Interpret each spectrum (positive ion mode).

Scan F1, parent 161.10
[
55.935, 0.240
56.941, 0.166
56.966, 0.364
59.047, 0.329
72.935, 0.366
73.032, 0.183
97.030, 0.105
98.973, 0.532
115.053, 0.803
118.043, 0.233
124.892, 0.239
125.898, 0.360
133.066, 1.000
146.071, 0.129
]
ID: Reads as inorganic or metal-containing ion. This scan alone may not settle the call. Confidence 0.78. It comes off at 126 s.

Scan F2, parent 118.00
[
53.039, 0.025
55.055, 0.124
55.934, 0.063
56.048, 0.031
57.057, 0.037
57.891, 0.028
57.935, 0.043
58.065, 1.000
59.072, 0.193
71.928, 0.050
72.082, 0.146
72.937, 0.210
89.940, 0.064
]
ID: Reads as inorganic or metal-containing ion. This scan alone may not settle the call. Confidence 0.78. It comes off at 126 s.

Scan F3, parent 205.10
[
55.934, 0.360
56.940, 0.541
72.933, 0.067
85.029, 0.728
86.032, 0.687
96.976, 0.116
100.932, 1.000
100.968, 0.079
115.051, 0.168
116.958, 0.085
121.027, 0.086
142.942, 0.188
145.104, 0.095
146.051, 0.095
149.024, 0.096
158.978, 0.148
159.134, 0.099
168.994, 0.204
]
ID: Reads as inorganic or metal-containing ion. This scan alone may not settle the call. Confidence 0.78. It comes off at 126 s.

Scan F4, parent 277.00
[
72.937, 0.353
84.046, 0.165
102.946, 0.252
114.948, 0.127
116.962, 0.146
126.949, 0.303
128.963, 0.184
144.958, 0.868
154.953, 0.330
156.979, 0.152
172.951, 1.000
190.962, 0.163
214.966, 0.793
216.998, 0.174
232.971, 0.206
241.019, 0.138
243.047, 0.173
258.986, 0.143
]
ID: Reads as inorganic or metal-containing ion. Confidence 0.80. It comes off at 126 s.

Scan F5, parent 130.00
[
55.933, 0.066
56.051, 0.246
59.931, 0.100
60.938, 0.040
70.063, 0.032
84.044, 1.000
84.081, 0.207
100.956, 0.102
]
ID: Reads as inorganic or metal-containing ion. This scan alone may not settle the call. Confidence 0.78. It comes off at 126 s.

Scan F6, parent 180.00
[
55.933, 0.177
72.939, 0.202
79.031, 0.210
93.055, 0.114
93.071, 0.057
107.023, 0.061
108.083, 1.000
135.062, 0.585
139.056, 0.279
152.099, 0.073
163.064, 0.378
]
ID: Reads as inorganic or metal-containing ion. This scan alone may not settle the call. Confidence 0.78. It comes off at 126 s.

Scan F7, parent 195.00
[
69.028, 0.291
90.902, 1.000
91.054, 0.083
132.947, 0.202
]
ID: Reads as inorganic or metal-containing ion. This scan alone may not settle the call. Confidence 0.78. It comes off at 126 s.

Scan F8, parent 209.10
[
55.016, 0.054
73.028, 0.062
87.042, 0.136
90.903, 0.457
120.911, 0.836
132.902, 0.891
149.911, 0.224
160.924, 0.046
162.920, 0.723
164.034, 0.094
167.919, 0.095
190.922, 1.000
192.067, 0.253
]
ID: Reads as inorganic or metal-containing ion. Confidence 0.80. It comes off at 126 s.

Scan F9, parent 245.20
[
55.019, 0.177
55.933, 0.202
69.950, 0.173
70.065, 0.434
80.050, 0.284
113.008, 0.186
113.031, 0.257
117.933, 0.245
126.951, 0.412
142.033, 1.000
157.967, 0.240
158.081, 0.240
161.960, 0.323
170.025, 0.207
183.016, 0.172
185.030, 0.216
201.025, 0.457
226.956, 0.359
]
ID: Reads as inorganic or metal-containing ion. This scan alone may not settle the call. Confidence 0.78. It comes off at 127 s.

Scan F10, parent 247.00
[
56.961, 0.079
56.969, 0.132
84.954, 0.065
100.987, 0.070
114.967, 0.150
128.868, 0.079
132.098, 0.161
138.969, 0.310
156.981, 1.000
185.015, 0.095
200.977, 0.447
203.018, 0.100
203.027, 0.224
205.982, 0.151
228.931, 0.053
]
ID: Reads as inorganic or metal-containing ion. This scan alone may not settle the call. Confidence 0.78. It comes off at 127 s.

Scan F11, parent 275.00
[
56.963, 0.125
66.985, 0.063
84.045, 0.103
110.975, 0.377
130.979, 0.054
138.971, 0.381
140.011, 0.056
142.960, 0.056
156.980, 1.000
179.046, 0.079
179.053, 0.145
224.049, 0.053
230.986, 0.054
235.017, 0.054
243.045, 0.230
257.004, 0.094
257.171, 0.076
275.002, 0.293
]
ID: Reads as inorganic or metal-containing ion. Confidence 0.80. It comes off at 127 s.

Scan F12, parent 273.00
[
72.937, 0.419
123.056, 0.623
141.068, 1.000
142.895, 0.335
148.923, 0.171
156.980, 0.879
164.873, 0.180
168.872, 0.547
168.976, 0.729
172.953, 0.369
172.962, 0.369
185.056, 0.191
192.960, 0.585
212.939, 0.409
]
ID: Reads as inorganic or metal-containing ion. This scan alone may not settle the call. Confidence 0.78. It comes off at 127 s.

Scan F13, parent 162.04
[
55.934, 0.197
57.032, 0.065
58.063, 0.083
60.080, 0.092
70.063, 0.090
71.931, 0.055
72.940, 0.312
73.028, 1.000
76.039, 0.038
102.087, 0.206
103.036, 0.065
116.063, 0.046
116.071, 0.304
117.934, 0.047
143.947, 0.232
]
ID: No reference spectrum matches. Formula: undetermined. Low-mass fragments fit 73.028 C3H5O2+. It comes off at 127 s.

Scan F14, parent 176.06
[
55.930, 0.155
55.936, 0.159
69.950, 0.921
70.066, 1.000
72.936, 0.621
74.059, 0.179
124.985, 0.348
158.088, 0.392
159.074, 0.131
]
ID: Reads as inorganic or metal-containing ion. This scan alone may not settle the call. Confidence 0.78. It comes off at 127 s.

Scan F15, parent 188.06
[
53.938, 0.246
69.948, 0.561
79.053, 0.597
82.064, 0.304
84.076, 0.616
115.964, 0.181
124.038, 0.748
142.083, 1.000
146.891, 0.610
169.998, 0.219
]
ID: Reads as inorganic or metal-containing ion. This scan alone may not settle the call. Confidence 0.78. It comes off at 127 s.

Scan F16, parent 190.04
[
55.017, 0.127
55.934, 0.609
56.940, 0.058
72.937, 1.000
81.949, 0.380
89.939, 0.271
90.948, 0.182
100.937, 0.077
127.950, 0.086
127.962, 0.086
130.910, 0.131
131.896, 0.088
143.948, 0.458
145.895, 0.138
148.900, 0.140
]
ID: Reads as inorganic or metal-containing ion. Confidence 0.80. It comes off at 127 s.

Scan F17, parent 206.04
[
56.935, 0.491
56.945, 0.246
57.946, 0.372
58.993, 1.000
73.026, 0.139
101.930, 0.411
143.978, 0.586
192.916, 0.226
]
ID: Reads as inorganic or metal-containing ion. This scan alone may not settle the call. Confidence 0.78. It comes off at 128 s.

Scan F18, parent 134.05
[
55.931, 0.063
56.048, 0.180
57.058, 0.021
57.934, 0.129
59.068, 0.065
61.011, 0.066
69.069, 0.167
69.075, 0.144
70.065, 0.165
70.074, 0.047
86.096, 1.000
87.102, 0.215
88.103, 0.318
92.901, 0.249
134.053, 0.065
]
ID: Reads as inorganic or metal-containing ion. This scan alone may not settle the call. Confidence 0.78. It comes off at 128 s.

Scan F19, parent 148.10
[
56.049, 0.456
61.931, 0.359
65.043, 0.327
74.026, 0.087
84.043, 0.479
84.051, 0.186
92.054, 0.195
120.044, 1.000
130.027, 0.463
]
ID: Reads as inorganic or metal-containing ion. This scan alone may not settle the call. Confidence 0.78. It comes off at 128 s.

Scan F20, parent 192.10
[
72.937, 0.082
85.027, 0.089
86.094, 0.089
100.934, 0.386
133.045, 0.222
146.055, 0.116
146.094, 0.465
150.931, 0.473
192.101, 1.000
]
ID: Reads as inorganic or metal-containing ion. This scan alone may not settle the call. Confidence 0.78. It comes off at 128 s.

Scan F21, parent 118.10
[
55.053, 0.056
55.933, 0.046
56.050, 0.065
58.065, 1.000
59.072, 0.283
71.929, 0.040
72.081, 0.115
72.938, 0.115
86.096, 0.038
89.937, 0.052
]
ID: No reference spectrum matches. Formula: undetermined. It comes off at 128 s.

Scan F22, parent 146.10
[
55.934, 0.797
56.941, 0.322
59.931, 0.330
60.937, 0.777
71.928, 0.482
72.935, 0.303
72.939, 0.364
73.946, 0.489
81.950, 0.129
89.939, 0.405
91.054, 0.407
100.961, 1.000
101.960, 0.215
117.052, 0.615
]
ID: Reads as inorganic or metal-containing ion. This scan alone may not settle the call. Confidence 0.78. It comes off at 128 s.

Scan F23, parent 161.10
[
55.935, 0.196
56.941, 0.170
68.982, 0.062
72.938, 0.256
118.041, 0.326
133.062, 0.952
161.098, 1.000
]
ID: Reads as inorganic or metal-containing ion. This scan alone may not settle the call. Confidence 0.78. It comes off at 128 s.

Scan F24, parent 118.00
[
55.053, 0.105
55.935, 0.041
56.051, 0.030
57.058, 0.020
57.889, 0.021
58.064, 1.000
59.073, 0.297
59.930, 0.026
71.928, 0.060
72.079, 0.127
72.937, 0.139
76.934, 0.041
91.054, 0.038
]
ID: Reads as inorganic or metal-containing ion. This scan alone may not settle the call. Confidence 0.78. It comes off at 128 s.

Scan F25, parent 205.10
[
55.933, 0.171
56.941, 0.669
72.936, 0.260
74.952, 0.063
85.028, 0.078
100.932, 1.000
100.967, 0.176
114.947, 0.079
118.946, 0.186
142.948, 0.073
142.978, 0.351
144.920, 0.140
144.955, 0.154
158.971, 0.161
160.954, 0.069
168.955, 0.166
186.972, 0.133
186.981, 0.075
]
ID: Reads as inorganic or metal-containing ion. Confidence 0.80. It comes off at 129 s.

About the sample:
Species: Mus musculus
MS platform: ABI Sciex 5600 TripleTOF
Study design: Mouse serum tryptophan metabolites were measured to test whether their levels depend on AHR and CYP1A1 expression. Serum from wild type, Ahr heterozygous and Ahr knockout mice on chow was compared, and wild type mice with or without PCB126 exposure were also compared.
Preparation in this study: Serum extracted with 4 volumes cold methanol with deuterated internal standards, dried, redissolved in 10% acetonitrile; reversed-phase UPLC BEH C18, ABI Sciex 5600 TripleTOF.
Sample metadata: genotype: wild type; treatment: none (chow diet); material: serum; chromatography: Reversed phase; ACQUITY UPLC BEH C18 (100 x 2.1mm,1.7um)
Study: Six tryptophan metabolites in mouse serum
